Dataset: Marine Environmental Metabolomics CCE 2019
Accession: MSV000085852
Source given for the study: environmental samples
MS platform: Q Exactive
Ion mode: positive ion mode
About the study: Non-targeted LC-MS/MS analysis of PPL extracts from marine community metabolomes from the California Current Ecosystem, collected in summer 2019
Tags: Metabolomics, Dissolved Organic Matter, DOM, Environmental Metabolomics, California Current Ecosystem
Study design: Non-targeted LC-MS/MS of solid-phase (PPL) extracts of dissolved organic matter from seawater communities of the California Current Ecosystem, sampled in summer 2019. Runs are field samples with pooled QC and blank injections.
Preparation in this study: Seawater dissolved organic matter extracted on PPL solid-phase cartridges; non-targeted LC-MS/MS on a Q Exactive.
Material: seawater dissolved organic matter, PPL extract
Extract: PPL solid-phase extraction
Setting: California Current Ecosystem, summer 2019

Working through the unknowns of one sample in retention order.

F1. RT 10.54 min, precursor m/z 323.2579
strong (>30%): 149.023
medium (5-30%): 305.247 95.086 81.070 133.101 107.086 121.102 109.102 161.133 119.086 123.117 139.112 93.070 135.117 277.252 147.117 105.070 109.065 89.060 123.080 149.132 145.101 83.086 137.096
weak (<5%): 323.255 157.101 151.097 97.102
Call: Ion C20H35O3+, likely [M+H]+ of C20H34O3; structure open.

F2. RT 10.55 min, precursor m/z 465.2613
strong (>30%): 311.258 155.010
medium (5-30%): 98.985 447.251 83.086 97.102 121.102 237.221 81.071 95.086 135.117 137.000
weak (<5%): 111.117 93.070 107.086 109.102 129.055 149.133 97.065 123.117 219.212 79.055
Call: Best ion formula, uncertain: C22H42O8P+. Confidence 0.81.
Annotated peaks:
81.071 = C6H9+
83.086 = C6H11+
93.070 = C7H9+
95.086 = C7H11+
97.102 = C7H13+
98.985 = H4O4P+
107.086 = C8H11+
111.117 = C8H15+
135.117 = C10H15+
137.000 = C3H6O4P+
155.010 = C3H8O5P+
237.221 = C16H29O+
311.258 = C19H35O3+
447.251 = C22H40O7P+ (H2O lost)

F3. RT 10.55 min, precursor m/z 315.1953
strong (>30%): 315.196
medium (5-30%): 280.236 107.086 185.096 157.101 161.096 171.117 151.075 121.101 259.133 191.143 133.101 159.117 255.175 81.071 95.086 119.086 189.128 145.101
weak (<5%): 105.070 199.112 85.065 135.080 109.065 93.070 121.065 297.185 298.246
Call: Composition C20H27O3+; not identified further. Confidence 1.00.
Annotated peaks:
81.071 = C6H9+
85.065 = C5H9O+
93.070 = C7H9+
95.086 = C7H11+
105.070 = C8H9+
107.086 = C8H11+
109.065 = C7H9O+
119.086 = C9H11+
121.065 = C8H9O+
135.080 = C9H11O+
151.075 = C9H11O2+
157.101 = C12H13+
159.117 = C12H15+
161.096 = C11H13O+
171.117 = C13H15+
185.096 = C13H13O+
189.128 = C13H17O+
191.143 = C13H19O+
199.112 = C14H15O+
255.175 = C18H23O+ (C2H4O2 lost)
259.133 = C16H19O3+ (C4H8 lost)
297.185 = C20H25O2+ (H2O lost)
315.196 = precursor
Chance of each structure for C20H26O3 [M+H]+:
4-Oxoretinoic acid, CC(C=CC1=C(C)C(=O)CCC1(C)C)=CC=CC(C)=CC(=O)O (25%)
something else (75%)

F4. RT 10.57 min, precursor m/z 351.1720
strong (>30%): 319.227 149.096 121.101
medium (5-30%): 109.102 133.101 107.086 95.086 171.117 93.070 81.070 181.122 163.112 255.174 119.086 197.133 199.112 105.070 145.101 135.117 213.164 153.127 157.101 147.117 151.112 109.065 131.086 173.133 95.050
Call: Small ions: 173.133 C13H17+, 171.117 C13H15+, 163.112 C11H15O+, 157.101 C12H13+, 153.127 C10H17O+, 151.112 C10H15O+, 149.096 C10H13O+, 147.117 C11H15+, 135.117 C10H15+, 131.086 C10H11+, 119.086 C9H11+, 109.102 C8H13+, 109.065 C7H9O+, 107.086 C8H11+, 105.070 C8H9+, 95.086 C7H11+, 95.050 C6H7O+, 93.070 C7H9+, 81.070 C6H9+.

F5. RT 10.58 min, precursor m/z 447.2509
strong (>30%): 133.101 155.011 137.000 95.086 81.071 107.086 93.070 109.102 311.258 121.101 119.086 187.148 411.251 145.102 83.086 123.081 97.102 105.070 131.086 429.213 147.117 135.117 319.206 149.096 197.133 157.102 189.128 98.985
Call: Best ion formula, uncertain: C22H40O7P+. Another ion of the same compound would help confirm this. Confidence 0.77.
Annotated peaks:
81.071 = C6H9+
83.086 = C6H11+
93.070 = C7H9+
95.086 = C7H11+
97.102 = C7H13+
98.985 = H4O4P+
105.070 = C8H9+
107.086 = C8H11+
109.102 = C8H13+
119.086 = C9H11+
123.081 = C8H11O+
131.086 = C10H11+
135.117 = C10H15+
137.000 = C3H6O4P+
147.117 = C11H15+
149.096 = C10H13O+
155.011 = C3H8O5P+
157.102 = C12H13+
187.148 = C14H19+
189.128 = C13H17O+
197.133 = C15H17+

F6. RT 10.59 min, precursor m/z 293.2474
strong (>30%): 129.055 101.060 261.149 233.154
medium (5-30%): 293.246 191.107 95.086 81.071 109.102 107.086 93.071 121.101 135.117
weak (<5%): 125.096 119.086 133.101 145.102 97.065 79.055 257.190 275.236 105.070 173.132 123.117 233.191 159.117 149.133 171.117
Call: Best ion formula, uncertain: C19H33O2+. Some main peaks are unassigned, so the spectrum may be mixed.

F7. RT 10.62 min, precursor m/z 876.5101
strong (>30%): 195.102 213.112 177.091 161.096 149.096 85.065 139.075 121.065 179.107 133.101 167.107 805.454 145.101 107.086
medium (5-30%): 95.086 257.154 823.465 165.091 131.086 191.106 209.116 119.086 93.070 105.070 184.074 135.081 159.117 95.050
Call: Tentatively CC1=CC(C)CC2(C)CCC(O2)C23CCC(C)(CC(O2)C2OC(C)(CC2=O)C2OC4(CCCC(O4)C(C)C(=O)OC4CC(C5(O)OCCC(C)C5O)OC4C=C1)CCC2O)O3 or a related isomer (C47H70O14, [M+NH4]+). Confidence 0.51.
Annotated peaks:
85.065 = C5H9O+
93.070 = C7H9+
95.050 = C6H7O+
95.086 = C7H11+
105.070 = C8H9+
107.086 = C8H11+
119.086 = C9H11+
121.065 = C8H9O+
131.086 = C10H11+
135.081 = C9H11O+
139.075 = C8H11O2+
149.096 = C10H13O+
159.117 = C12H15+
161.096 = C11H13O+
165.091 = C10H13O2+
167.107 = C10H15O2+
177.091 = C11H13O2+
179.107 = C11H15O2+
184.074 = C9H12O4+•
191.106 = C12H15O2+
195.102 = C11H15O3+
257.154 = C17H21O2+
805.454 = C47H65O11+ (H9NO3 lost)
823.465 = C47H67O12+ (2 H2O + NH3 lost)

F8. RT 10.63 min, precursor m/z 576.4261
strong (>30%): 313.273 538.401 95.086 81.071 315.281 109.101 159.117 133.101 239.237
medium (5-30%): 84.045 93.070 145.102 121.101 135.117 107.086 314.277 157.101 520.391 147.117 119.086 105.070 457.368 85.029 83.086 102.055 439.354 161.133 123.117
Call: Composition C34H58NO6+; not identified further. Confidence 0.99.
Annotated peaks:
81.071 = C6H9+
83.086 = C6H11+
84.045 = C4H6NO+
85.029 = C4H5O2+
93.070 = C7H9+
95.086 = C7H11+
102.055 = C4H8NO2+
105.070 = C8H9+
107.086 = C8H11+
109.101 = C8H13+
119.086 = C9H11+
123.117 = C9H15+
135.117 = C10H15+
147.117 = C11H15+
157.101 = C12H13+
159.117 = C12H15+
161.133 = C12H17+
239.237 = C16H31O+
457.368 = C30H49O3+

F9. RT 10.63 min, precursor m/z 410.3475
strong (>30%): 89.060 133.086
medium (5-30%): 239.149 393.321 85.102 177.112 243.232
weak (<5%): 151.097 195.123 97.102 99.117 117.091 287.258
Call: Tentatively 2-[2-[2-[2-(2-undecoxyethoxy)ethoxy]ethoxy]ethoxy]ethanol, CCCCCCCCCCCOCCOCCOCCOCCOCCO or a related isomer (C21H44O6, [M+NH4]+). Class: Organooxygen compounds. Confidence 0.66.
Annotated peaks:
85.102 = C6H13+
151.097 = C6H15O4+
239.149 = C10H23O6+
393.321 = C21H45O6+ (NH3 lost)
Chance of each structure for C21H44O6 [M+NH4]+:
2-[2-[2-[2-(2-undecoxyethoxy)ethoxy]ethoxy]ethoxy]ethanol, CCCCCCCCCCCOCCOCCOCCOCCOCCO (66%)
CC(C)CCCCCCCCOCCOCCOCCOCCOCCO (5%)
something else (29%)

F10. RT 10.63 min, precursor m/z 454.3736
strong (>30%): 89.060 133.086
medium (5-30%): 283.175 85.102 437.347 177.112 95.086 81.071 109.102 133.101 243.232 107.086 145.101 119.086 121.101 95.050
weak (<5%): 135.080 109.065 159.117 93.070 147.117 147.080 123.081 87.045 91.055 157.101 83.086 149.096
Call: Tentatively CCCCCCCCCCCOCCOCCOCCOCCOCCOCCO or a related isomer (C23H48O7, [M+NH4]+). Class: Organooxygen compounds. Confidence 0.62.
Annotated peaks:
81.071 = C6H9+
85.102 = C6H13+
89.060 = C4H9O2+
93.070 = C7H9+
95.050 = C6H7O+
95.086 = C7H11+
107.086 = C8H11+
109.065 = C7H9O+
109.102 = C8H13+
119.086 = C9H11+
123.081 = C8H11O+
135.080 = C9H11O+
147.080 = C10H11O+
147.117 = C11H15+
159.117 = C12H15+
177.112 = C8H17O4+
243.232 = C15H31O2+
Chance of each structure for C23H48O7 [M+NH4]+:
CCCCCCCCCCCOCCOCCOCCOCCOCCOCCO (62%)
something else (38%)

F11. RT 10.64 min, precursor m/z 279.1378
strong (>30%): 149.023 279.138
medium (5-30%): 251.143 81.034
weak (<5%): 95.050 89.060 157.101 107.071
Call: Best ion formula, uncertain: C19H19O2+. Some main peaks are unassigned, so the spectrum may be mixed.

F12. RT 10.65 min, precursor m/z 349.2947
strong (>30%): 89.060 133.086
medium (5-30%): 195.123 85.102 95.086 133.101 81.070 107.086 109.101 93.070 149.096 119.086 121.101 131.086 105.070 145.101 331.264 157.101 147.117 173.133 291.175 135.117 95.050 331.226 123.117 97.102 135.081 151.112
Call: Tentatively 2-[2-[2-(2-undecoxyethoxy)ethoxy]ethoxy]ethanol, CCCCCCCCCCCOCCOCCOCCOCCO or a related isomer (C19H40O5, [M+H]+). Class: Organooxygen compounds. Confidence 0.50.
Annotated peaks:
81.070 = C6H9+
85.102 = C6H13+
93.070 = C7H9+
95.050 = C6H7O+
95.086 = C7H11+
97.102 = C7H13+
105.070 = C8H9+
107.086 = C8H11+
109.101 = C8H13+
119.086 = C9H11+
123.117 = C9H15+
131.086 = C10H11+
135.081 = C9H11O+
135.117 = C10H15+
147.117 = C11H15+
149.096 = C10H13O+
151.112 = C10H15O+
173.133 = C13H17+
195.123 = C8H19O5+
Chance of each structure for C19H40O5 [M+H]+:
2-[2-[2-(2-undecoxyethoxy)ethoxy]ethoxy]ethanol, CCCCCCCCCCCOCCOCCOCCOCCO (50%)
2-[2-[2-[2-(3-methyldecoxy)ethoxy]ethoxy]ethoxy]ethanol, CCCCCCCC(C)CCOCCOCCOCCOCCO (5%)
something else (45%)

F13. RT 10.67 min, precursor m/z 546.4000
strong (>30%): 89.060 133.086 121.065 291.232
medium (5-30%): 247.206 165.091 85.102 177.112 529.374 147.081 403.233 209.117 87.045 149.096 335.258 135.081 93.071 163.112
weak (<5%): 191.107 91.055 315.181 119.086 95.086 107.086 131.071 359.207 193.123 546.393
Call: Tentatively CCCCCCCCCc1ccc(OCCOCCOCCOCCOCCOCCOCCO)cc1 or a related isomer (C29H52O8, [M+NH4]+). Class: Benzene and substituted derivatives. Confidence 0.52.
Annotated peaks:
85.102 = C6H13+
87.045 = C4H7O2+
93.071 = C7H9+
121.065 = C8H9O+
135.081 = C9H11O+
147.081 = C10H11O+
149.096 = C10H13O+
163.112 = C11H15O+
165.091 = C10H13O2+
209.117 = C12H17O3+
247.206 = C17H27O+
291.232 = C19H31O2+
403.233 = C20H35O8+
529.374 = C29H53O8+ (NH3 lost)
Chance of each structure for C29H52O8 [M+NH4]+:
CCCCCCCCCc1ccc(OCCOCCOCCOCCOCCOCCOCCO)cc1 (22%)
CCCCCCC(C)(C)c1ccc(OCCOCCOCCOCCOCCOCCOCCO)cc1 (18%)
something else (60%)

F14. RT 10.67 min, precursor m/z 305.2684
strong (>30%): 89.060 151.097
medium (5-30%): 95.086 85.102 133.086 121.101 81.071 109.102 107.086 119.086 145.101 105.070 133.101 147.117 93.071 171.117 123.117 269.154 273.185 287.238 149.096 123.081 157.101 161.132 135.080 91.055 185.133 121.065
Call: Tentatively 2-[2-(2-undecoxyethoxy)ethoxy]ethanol, CCCCCCCCCCCOCCOCCOCCO or a related isomer (C17H36O4, [M+H]+). Class: Organooxygen compounds. A better scan would help confirm this. Confidence 0.52.
Annotated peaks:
81.071 = C6H9+
85.102 = C6H13+
91.055 = C7H7+
93.071 = C7H9+
95.086 = C7H11+
105.070 = C8H9+
107.086 = C8H11+
109.102 = C8H13+
119.086 = C9H11+
123.081 = C8H11O+
123.117 = C9H15+
147.117 = C11H15+
151.097 = C6H15O4+
161.132 = C12H17+
Chance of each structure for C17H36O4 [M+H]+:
2-[2-(2-undecoxyethoxy)ethoxy]ethanol, CCCCCCCCCCCOCCOCCOCCO (52%)
something else (48%)

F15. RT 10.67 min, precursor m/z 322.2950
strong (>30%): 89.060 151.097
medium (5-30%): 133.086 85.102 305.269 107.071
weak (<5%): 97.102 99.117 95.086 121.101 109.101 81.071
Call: Tentatively 2-[2-(2-undecoxyethoxy)ethoxy]ethanol, CCCCCCCCCCCOCCOCCOCCO or a related isomer (C17H36O4, [M+NH4]+). Class: Organooxygen compounds. Confidence 0.69.
Annotated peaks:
85.102 = C6H13+
107.071 = C4H11O3+
151.097 = C6H15O4+
305.269 = C17H37O4+ (NH3 lost)
Chance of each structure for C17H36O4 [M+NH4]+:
2-[2-(2-undecoxyethoxy)ethoxy]ethanol, CCCCCCCCCCCOCCOCCOCCO (69%)
2-[2-[2-(9-methyldecoxy)ethoxy]ethoxy]ethanol, CC(C)CCCCCCCCOCCOCCOCCO (7%)
something else (24%)

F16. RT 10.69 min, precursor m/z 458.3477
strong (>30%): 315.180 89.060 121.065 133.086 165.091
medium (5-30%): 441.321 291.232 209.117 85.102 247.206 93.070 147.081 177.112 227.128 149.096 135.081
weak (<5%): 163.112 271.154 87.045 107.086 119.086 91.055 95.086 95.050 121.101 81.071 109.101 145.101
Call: Tentatively CCCCCCCCCc1ccc(OCCOCCOCCOCCOCCO)cc1 or a related isomer (C25H44O6, [M+NH4]+). Class: Benzene and substituted derivatives. Confidence 0.51.
Annotated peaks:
85.102 = C6H13+
87.045 = C4H7O2+
91.055 = C7H7+
93.070 = C7H9+
107.086 = C8H11+
119.086 = C9H11+
121.065 = C8H9O+
135.081 = C9H11O+
147.081 = C10H11O+
149.096 = C10H13O+
163.112 = C11H15O+
165.091 = C10H13O2+
209.117 = C12H17O3+
227.128 = C12H19O4+
247.206 = C17H27O+
271.154 = C14H23O5+
315.180 = C16H27O6+
441.321 = C25H45O6+ (NH3 lost)
Chance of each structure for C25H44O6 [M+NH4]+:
CCCCCCC(C)(C)c1ccc(OCCOCCOCCOCCOCCO)cc1 (28%)
CCCCCCCCCc1ccc(OCCOCCOCCOCCOCCO)cc1 (14%)
something else (58%)

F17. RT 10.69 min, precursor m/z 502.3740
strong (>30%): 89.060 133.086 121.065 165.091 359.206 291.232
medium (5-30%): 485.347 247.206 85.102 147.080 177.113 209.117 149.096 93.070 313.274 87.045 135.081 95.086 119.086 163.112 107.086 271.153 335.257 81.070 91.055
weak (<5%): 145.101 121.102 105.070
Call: Tentatively CCCCCCCCCc1ccc(OCCOCCOCCOCCOCCOCCO)cc1 or a related isomer (C27H48O7, [M+NH4]+). Class: Benzene and substituted derivatives. Confidence 0.51.
Annotated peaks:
81.070 = C6H9+
85.102 = C6H13+
87.045 = C4H7O2+
91.055 = C7H7+
93.070 = C7H9+
95.086 = C7H11+
105.070 = C8H9+
107.086 = C8H11+
119.086 = C9H11+
121.065 = C8H9O+
135.081 = C9H11O+
147.080 = C10H11O+
149.096 = C10H13O+
163.112 = C11H15O+
165.091 = C10H13O2+
209.117 = C12H17O3+
247.206 = C17H27O+
313.274 = C19H37O3+
359.206 = C18H31O7+
Chance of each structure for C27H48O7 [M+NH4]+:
CCCCCCC(C)(C)c1ccc(OCCOCCOCCOCCOCCOCCO)cc1 (21%)
CCCCCCCCCc1ccc(OCCOCCOCCOCCOCCOCCO)cc1 (14%)
something else (65%)

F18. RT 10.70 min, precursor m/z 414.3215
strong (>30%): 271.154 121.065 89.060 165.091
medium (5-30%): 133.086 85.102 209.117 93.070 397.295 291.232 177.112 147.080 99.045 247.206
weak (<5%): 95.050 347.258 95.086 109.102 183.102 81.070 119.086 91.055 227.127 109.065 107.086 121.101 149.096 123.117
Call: Ion C23H44NO5+, likely [M+NH4]+ of C23H40O5; structure open. Confidence 0.99.
Annotated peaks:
85.102 = C6H13+
93.070 = C7H9+
95.050 = C6H7O+
95.086 = C7H11+
99.045 = C5H7O2+
121.065 = C8H9O+
147.080 = C10H11O+
165.091 = C10H13O2+
209.117 = C12H17O3+
271.154 = C14H23O5+
397.295 = C23H41O5+ (NH3 lost)
Chance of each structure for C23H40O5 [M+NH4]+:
CCCCCCC(C)(C)c1ccc(OCCOCCOCCOCCO)cc1 (30%)
something else (70%)

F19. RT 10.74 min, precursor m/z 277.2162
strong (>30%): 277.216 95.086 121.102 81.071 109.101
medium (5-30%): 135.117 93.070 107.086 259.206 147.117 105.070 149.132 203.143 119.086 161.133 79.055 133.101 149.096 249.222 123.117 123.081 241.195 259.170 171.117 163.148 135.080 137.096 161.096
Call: Composition C18H29O2+; not identified further. A better scan would help confirm this. Confidence 0.98.
Annotated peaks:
79.055 = C6H7+
81.071 = C6H9+
93.070 = C7H9+
95.086 = C7H11+
105.070 = C8H9+
107.086 = C8H11+
109.101 = C8H13+
119.086 = C9H11+
123.081 = C8H11O+
123.117 = C9H15+
135.080 = C9H11O+
135.117 = C10H15+
137.096 = C9H13O+
147.117 = C11H15+
149.096 = C10H13O+
149.132 = C11H17+
161.096 = C11H13O+
161.133 = C12H17+
163.148 = C12H19+
203.143 = C14H19O+ (C4H10O lost)
241.195 = C18H25+ (2 H2O lost)
249.222 = C17H29O+ (CO lost)
259.206 = C18H27O+ (H2O lost)
277.216 = precursor
